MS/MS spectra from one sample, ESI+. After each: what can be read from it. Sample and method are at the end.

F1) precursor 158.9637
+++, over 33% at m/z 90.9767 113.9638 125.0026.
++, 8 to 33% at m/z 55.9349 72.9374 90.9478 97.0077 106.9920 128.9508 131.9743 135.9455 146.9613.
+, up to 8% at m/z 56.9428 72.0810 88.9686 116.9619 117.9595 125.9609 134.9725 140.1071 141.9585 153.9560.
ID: Likely inorganic or metal-containing ion. Elutes at 17 s.

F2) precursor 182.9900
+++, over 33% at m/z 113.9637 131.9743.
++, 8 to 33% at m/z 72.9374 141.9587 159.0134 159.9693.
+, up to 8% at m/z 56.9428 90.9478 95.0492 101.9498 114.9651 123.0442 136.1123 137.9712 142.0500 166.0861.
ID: Likely inorganic or metal-containing ion. Elutes at 17 s.

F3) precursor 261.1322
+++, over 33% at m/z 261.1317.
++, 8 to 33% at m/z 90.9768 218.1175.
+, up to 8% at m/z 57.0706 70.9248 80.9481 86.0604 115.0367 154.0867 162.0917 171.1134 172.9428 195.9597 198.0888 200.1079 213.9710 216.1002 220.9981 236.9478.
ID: Ion formula probably C10H22NaO6+. Another ion of the same compound would help confirm this. Elutes at 17 s.

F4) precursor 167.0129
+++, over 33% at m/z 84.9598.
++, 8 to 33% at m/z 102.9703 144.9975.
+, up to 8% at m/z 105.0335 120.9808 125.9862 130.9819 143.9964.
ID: Likely inorganic or metal-containing ion. Elutes at 18 s.

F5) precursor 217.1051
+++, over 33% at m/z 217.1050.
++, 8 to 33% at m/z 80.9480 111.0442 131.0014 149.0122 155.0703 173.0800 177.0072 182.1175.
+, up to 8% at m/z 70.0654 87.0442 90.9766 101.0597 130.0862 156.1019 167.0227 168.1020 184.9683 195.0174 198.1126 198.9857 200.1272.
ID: Ion formula probably C9H14N4NaO+. A better scan would help confirm this. Elutes at 18 s.

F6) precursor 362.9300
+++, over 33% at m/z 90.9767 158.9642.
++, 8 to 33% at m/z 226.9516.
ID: Probably not a sample metabolite as such: salt cluster ion, C2H9O10SNa6+. Elutes at 16 s.

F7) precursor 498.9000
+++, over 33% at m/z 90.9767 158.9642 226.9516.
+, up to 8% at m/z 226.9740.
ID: Probably not a sample metabolite as such: salt cluster ion, C7H3O10F6Na6+. Elutes at 17 s.

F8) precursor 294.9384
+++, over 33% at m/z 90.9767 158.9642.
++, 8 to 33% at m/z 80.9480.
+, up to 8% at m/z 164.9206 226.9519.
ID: Likely inorganic or metal-containing ion. Elutes at 17 s.

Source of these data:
Source: Homo sapiens
Acquired on: Q Exactive
Sample metadata: method: C18 reverse phase, positive ESI, Q Exactive; extract: ethanol-water (9:1); run type: standard
